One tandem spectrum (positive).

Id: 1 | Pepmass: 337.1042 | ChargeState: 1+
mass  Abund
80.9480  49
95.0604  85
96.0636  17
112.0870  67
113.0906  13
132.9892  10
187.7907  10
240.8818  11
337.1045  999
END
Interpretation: The ion is C18H18NaO5+. A better scan would help confirm this. Eluted at 283 s.

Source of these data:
Organism: Homo sapiens
Acquired on: Q Exactive
Preparation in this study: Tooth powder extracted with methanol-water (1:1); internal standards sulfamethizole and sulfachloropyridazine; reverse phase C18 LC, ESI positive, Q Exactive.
Material: tooth powder
Method: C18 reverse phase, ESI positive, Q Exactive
Clinical group: no disease reported
Extract: methanol-water (1:1)
Title: phase2 1000 teeth
MassIVE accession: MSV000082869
